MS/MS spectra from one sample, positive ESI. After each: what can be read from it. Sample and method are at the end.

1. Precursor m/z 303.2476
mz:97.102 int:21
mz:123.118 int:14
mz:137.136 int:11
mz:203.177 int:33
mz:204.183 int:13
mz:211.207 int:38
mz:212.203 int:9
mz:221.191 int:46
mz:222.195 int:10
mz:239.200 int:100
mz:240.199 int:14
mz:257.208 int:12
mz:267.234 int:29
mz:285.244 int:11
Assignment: Ion formula probably C17H35O4+. This scan alone may not settle the call. Elutes at 353 s.
Assigned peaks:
  285.244 C17H33O3+
  267.234 C17H31O2+
  239.200 C15H27O2+
  221.191 C15H25O+
  211.207 C14H27O+
  123.118 C9H15+
  97.102 C7H13+

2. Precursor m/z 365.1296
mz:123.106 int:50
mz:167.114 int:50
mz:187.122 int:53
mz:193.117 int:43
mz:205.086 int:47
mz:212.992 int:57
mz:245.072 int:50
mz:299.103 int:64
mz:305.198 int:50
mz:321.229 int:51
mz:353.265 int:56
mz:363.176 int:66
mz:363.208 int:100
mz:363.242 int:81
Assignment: Ion formula probably C20H22NaO5+. This ion alone may not settle the call. Elutes at 358 s.

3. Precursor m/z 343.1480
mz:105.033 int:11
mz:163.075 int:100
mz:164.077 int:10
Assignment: [M+H]+ of C20H22O5; best candidate, uncertain: Di(propylene glycol) dibenzoate, CC(COCC(C)OC(=O)c1ccccc1)OC(=O)c1ccccc1. Class: Benzene and substituted derivatives. Elutes at 366 s.
Structure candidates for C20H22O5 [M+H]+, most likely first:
  Di(propylene glycol) dibenzoate, CC(COCC(C)OC(=O)c1ccccc1)OC(=O)c1ccccc1 (0.61)
  2-(2-benzoyloxypropoxy)propyl benzoate, CC(COC(=O)c1ccccc1)OCC(C)OC(=O)c1ccccc1 (0.11)
  3-(3-benzoyloxypropoxy)propyl benzoate, O=C(OCCCOCCCOC(=O)c1ccccc1)c1ccccc1 (0.10)
  2-(1-benzoyloxypropan-2-yloxy)propyl benzoate, CC(COC(=O)c1ccccc1)OC(C)COC(=O)c1ccccc1 (0.09)
  something else (0.09)
Assigned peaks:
  163.075 C10H11O2+
  105.033 C7H5O+

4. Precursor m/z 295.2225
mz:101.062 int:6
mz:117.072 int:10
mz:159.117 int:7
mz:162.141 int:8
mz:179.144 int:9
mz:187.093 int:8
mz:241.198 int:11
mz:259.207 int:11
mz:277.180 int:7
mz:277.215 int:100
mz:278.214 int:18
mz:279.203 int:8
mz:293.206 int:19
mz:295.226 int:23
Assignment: Ion formula probably C18H31O3+. Elutes at 367 s.
Assigned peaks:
  295.226 C18H31O3+ precursor
  277.215 C18H29O2+
  259.207 C18H27O+
  241.198 C18H25+
  179.144 C12H19O+
  159.117 C12H15+

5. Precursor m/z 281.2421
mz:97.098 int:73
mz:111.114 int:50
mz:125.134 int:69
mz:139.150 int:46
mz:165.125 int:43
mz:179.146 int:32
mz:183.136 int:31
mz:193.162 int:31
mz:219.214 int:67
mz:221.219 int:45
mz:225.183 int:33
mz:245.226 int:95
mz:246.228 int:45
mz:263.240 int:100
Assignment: Precursor loses C4H8 to 225.183. Elutes at 374 s.

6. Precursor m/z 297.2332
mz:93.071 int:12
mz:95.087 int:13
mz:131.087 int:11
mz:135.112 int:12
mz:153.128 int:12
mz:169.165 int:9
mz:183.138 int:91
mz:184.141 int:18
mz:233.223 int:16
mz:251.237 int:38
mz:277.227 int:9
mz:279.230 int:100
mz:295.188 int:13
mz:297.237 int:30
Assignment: Low-mass fragments fit 135.112 C5H15N2O2+, 95.087 C7H11+, 93.071 C7H9+. Elutes at 384 s.

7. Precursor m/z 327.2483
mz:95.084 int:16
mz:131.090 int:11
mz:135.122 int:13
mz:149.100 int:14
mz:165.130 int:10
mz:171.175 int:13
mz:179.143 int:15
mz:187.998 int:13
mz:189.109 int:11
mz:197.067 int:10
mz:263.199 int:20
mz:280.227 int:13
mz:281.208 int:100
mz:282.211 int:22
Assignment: Precursor loses C2H6O to 281.208. Elutes at 384 s.

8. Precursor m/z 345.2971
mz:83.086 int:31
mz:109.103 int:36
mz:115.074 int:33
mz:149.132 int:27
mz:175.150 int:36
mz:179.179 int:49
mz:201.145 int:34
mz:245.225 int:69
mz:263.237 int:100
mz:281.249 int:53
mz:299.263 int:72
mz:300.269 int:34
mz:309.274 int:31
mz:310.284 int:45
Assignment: Ion formula probably C20H41O4+. Elutes at 390 s.

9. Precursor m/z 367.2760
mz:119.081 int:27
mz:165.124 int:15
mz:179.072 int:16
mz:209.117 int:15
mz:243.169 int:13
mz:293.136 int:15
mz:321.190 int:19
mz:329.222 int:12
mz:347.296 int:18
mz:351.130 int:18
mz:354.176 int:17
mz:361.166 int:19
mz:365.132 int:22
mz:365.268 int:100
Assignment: Ion formula probably C20H40NaO4+. This ion alone may not settle the call. Elutes at 391 s.

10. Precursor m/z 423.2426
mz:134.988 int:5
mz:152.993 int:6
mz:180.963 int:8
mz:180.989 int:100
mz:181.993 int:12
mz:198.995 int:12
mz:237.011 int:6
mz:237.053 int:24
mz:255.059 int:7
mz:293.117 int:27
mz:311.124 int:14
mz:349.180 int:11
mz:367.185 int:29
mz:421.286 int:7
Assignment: [M+H]+ of C20H39O7P, probably dibutyl 2-dibutoxyphosphorylbutanedioate, CCCCOC(=O)CC(C(=O)OCCCC)P(=O)(OCCCC)OCCCC. Elutes at 403 s.
Structure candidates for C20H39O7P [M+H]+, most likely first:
  dibutyl 2-dibutoxyphosphorylbutanedioate, CCCCOC(=O)CC(C(=O)OCCCC)P(=O)(OCCCC)OCCCC (0.73)
  something else (0.27)
Assigned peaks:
  349.180 C16H30O6P+
  311.124 C12H24O7P+
  293.117 C12H22O6P+
  237.053 C8H14O6P+
  180.989 C4H6O6P+

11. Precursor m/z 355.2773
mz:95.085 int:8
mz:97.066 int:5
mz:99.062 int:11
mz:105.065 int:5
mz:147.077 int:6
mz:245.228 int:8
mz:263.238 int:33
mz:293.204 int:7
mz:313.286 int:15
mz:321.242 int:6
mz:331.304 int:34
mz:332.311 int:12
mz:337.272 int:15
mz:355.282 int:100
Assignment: Ion formula probably C19H40NaO4+. This ion alone may not settle the call. Elutes at 407 s.

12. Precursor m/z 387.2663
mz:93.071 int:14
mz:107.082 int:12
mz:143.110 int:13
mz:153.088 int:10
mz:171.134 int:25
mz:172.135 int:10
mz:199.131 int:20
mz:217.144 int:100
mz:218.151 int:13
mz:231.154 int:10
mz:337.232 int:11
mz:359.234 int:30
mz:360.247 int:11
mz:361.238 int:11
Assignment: Low-mass fragments fit 93.071 C7H9+. Elutes at 411 s.

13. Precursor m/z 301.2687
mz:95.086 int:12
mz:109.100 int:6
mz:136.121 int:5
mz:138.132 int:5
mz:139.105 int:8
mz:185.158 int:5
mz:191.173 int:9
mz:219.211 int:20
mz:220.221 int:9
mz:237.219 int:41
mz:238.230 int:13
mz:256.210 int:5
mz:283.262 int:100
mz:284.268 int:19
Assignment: Precursor loses H2O to 283.262. Low-mass fragments fit 95.086 C7H11+. Elutes at 418 s.

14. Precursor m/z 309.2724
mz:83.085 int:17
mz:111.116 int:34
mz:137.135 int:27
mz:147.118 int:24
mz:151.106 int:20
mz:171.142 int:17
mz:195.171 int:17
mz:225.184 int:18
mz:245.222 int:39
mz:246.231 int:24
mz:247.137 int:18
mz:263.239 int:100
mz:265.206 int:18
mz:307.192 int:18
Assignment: Low-mass fragments fit 83.085 C6H11+. Elutes at 431 s.

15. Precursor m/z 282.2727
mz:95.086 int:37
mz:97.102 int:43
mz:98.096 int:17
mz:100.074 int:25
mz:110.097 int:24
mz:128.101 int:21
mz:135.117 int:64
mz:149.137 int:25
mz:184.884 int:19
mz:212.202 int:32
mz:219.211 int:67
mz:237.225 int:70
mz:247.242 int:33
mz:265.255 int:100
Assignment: Not annotated. Elutes at 433 s.

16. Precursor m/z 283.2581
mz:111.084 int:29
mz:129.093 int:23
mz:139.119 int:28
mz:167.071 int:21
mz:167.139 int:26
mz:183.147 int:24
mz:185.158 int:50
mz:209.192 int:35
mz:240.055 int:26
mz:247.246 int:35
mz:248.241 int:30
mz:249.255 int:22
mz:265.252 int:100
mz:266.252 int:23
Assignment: Ion formula probably C18H35O2+. This scan alone may not settle the call. Some main peaks are unassigned, so the spectrum may be mixed. Elutes at 458 s.

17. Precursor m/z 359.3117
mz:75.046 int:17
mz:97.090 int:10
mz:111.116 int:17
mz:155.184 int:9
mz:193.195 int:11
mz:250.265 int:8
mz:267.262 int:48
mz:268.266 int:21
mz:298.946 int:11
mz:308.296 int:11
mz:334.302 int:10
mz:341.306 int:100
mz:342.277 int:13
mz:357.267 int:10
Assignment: Ion formula probably C21H43O4+. Elutes at 463 s.

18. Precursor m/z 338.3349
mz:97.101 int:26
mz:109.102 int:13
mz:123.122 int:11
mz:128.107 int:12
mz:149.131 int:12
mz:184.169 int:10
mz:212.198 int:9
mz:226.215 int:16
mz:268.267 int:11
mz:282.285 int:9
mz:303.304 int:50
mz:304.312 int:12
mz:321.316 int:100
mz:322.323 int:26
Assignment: Low-mass fragments fit 109.102 C8H13+, 97.101 C7H13+. Elutes at 500 s.

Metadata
Organism: Mus musculus
Acquired on: maXis
Preparation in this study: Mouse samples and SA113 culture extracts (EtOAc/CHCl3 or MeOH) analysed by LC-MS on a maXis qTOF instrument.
Group: G2
Title: Staphylococcus aureus SA113 - Mice atopic dermatitis experiments
Keywords: atopic dermatitis, Staphylococcus aureus
